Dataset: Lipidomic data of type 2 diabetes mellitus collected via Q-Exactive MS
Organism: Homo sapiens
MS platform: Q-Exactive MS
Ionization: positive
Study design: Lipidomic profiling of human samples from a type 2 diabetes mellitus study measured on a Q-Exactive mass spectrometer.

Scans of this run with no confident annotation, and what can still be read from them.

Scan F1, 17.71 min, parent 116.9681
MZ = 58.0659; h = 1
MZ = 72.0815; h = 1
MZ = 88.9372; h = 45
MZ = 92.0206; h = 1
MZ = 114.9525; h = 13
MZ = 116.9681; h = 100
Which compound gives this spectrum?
Reads as inorganic or metal-containing ion. Estimated probability 0.80.

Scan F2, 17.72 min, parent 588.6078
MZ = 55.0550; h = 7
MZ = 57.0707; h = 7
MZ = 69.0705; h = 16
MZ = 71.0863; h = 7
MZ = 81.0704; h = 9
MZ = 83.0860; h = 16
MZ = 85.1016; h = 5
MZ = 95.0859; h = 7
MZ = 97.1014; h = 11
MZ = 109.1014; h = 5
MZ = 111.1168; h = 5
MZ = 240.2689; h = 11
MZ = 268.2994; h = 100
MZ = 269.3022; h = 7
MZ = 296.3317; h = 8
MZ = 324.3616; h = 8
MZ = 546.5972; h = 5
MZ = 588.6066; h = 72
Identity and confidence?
C40H78NO+; most likely C40H77NO as [M+H]+. No structure assigned.

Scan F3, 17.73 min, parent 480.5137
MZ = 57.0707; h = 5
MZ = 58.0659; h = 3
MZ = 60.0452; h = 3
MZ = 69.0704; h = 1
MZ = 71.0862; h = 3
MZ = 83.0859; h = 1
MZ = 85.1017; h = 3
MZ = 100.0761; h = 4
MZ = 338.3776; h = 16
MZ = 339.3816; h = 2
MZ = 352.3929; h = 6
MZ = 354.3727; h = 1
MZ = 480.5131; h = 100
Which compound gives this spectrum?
The ion is C32H66NO+.

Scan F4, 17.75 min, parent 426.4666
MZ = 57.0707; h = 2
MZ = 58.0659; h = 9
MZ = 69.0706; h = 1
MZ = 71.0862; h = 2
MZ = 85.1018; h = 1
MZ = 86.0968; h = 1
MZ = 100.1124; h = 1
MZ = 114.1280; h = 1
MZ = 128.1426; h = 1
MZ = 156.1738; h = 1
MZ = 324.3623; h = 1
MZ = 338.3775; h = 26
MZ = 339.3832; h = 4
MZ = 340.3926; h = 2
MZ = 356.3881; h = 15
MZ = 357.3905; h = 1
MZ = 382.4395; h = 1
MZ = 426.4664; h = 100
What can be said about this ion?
The ion is C28H60NO+.

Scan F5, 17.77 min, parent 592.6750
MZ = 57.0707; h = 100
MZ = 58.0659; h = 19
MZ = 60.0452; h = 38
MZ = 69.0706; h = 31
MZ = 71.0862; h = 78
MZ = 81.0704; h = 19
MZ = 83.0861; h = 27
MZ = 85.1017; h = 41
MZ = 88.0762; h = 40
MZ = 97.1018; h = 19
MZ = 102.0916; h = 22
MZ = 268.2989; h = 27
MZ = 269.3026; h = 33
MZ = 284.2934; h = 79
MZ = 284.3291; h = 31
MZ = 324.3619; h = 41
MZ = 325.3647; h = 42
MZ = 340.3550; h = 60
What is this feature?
The ion is C41H86N+. A better scan would help confirm this.

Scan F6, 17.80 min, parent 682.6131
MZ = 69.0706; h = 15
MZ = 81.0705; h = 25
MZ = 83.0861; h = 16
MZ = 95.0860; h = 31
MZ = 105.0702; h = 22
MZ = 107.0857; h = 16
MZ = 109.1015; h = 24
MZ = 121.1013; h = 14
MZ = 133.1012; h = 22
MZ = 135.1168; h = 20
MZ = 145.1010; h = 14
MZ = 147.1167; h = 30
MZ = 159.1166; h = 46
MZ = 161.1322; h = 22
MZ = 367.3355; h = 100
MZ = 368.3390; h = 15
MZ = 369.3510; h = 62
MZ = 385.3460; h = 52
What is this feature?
The ion is C45H80NO3+. A better scan would help confirm this. Estimated probability 0.96.
Peaks: m/z 161.1322 C12H17+; m/z 159.1166 C12H15+; m/z 147.1167 C11H15+; m/z 145.1010 C11H13+; m/z 135.1168 C10H15+; m/z 133.1012 C10H13+; m/z 121.1013 C9H13+; m/z 109.1015 C8H13+; m/z 107.0857 C8H11+; m/z 105.0702 C8H9+; m/z 95.0860 C7H11+; m/z 83.0861 C6H11+; m/z 81.0705 C6H9+; m/z 69.0706 C5H9+

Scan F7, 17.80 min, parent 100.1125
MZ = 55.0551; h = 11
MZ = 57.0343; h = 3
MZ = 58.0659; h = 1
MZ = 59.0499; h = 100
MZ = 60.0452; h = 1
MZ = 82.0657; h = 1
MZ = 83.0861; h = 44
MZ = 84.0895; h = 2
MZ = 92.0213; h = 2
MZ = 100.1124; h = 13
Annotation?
The ion is C6H14N+. Much of the strong signal is not assigned to this ion.

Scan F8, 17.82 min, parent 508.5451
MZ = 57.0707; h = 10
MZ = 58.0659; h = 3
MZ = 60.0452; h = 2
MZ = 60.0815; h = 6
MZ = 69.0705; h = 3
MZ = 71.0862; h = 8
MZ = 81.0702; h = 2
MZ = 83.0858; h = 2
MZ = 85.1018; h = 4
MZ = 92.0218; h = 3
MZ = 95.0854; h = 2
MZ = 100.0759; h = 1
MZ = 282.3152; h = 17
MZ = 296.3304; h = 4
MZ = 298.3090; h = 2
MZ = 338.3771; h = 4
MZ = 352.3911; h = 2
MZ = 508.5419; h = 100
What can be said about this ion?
Small ions: 100.0759 C5H10NO+, 95.0854 C7H11+, 85.1018 C6H13+, 83.0858 C6H11+, 81.0702 C6H9+, 71.0862 C5H11+, 69.0705 C5H9+.

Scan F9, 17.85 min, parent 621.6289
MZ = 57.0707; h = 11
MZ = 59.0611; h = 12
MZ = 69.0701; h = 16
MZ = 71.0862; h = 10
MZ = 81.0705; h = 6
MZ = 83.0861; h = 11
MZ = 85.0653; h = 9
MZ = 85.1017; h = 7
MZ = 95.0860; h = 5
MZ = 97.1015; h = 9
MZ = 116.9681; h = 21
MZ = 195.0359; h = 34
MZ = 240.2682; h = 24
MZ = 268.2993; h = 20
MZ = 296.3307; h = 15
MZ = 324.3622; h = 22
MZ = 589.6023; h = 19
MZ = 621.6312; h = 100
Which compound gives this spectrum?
Small ions: 97.1015 C7H13+, 95.0860 C7H11+, 85.1017 C6H13+, 85.0653 C5H9O+, 83.0861 C6H11+, 81.0705 C6H9+, 71.0862 C5H11+, 69.0701 C5H9+.

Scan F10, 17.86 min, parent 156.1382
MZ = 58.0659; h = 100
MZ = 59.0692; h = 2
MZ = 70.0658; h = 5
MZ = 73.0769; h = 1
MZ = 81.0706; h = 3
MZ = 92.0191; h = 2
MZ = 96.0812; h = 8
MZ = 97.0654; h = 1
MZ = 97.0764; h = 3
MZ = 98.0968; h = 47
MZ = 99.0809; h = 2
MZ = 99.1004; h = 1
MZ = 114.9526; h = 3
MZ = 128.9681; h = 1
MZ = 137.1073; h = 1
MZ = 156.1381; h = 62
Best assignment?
[M+H]+ of C9H17NO; best candidate, uncertain: Triacetonamine, CC1(C)CC(=O)CC(C)(C)N1. Estimated probability 0.66.
Structure candidates for C9H17NO [M+H]+, most likely first: Triacetonamine, CC1(C)CC(=O)CC(C)(C)N1, p=0.66; not listed, p=0.34
Peaks: m/z 156.1381 C9H18NO+ precursor; m/z 98.0968 C6H12N+; m/z 96.0812 C6H10N+; m/z 70.0658 C4H8N+; m/z 58.0659 C3H8N+

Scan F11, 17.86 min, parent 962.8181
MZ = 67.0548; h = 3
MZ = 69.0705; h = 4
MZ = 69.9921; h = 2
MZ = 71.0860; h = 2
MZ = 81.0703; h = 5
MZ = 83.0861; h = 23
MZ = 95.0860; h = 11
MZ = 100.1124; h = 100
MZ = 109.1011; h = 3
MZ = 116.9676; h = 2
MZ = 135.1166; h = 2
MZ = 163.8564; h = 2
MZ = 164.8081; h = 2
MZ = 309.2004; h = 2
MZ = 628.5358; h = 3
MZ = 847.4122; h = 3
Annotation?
Tentative composition C62H108NO6+. Estimated probability 0.58.
Peaks: m/z 95.0860 C7H11+; m/z 83.0861 C6H11+; m/z 81.0703 C6H9+

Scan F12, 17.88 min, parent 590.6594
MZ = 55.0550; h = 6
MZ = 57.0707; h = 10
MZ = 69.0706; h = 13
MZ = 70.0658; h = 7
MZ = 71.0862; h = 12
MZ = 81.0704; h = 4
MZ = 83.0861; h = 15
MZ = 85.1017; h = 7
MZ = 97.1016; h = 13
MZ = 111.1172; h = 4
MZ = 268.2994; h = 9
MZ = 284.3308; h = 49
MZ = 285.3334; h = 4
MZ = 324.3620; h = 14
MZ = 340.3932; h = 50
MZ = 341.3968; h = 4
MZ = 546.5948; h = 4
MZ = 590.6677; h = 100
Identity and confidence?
Small ions: 111.1172 C8H15+, 97.1016 C7H13+, 85.1017 C6H13+, 83.0861 C6H11+, 81.0704 C6H9+, 71.0862 C5H11+, 70.0658 C4H8N+, 69.0706 C5H9+.

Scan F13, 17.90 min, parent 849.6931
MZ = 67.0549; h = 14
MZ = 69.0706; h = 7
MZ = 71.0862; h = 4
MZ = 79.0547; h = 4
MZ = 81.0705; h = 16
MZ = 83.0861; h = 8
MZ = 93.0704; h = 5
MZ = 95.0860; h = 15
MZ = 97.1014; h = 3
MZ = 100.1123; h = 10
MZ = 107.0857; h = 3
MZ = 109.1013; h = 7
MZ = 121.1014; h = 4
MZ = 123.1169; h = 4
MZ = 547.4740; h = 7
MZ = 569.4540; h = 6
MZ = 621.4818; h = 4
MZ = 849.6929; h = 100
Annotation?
Tentative composition C53H94NaO6+.
Peaks: m/z 849.6929 C53H94NaO6+ precursor; m/z 569.4540 C35H62NaO4+; m/z 547.4740 C35H63O4+; m/z 123.1169 C9H15+; m/z 121.1014 C9H13+; m/z 109.1013 C8H13+; m/z 107.0857 C8H11+; m/z 97.1014 C7H13+; m/z 95.0860 C7H11+; m/z 93.0704 C7H9+; m/z 83.0861 C6H11+; m/z 81.0705 C6H9+; m/z 79.0547 C6H7+; m/z 71.0862 C5H11+; m/z 69.0706 C5H9+; m/z 67.0549 C5H7+

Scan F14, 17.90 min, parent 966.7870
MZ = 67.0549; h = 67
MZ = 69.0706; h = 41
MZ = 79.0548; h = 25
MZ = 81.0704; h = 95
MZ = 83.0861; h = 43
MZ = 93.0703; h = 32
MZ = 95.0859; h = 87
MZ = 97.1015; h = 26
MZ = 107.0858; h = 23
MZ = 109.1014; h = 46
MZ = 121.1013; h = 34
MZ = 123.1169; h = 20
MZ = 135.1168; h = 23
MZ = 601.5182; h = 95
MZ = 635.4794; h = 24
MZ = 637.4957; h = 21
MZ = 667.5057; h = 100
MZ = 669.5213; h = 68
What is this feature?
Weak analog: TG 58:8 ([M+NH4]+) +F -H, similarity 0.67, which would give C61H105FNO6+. Small ions: 135.1168 C10H15+, 123.1169 C9H15+, 121.1013 C9H13+, 109.1014 C8H13+, 107.0858 C8H11+, 97.1015 C7H13+, 95.0859 C7H11+, 93.0703 C7H9+, 83.0861 C6H11+, 81.0704 C6H9+, 79.0548 C6H7+, 69.0706 C5H9+, 67.0549 C5H7+.

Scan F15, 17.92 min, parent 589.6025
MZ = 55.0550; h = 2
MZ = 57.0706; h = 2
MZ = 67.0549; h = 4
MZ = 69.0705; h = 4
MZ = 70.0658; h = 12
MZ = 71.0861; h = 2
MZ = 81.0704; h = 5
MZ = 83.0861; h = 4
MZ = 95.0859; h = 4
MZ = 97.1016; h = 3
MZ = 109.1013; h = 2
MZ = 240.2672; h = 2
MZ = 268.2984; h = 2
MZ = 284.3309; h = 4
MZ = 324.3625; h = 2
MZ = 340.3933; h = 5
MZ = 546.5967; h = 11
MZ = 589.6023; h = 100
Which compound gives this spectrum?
Tentative composition C39H77N2O+. Estimated probability 0.53.
Peaks: m/z 589.6023 C39H77N2O+ precursor; m/z 546.5967 C38H76N+; m/z 324.3625 C22H46N+; m/z 109.1013 C8H13+; m/z 97.1016 C7H13+; m/z 95.0859 C7H11+; m/z 83.0861 C6H11+; m/z 81.0704 C6H9+; m/z 71.0861 C5H11+; m/z 70.0658 C4H8N+; m/z 69.0705 C5H9+; m/z 67.0549 C5H7+; m/z 57.0706 C4H9+; m/z 55.0550 C4H7+
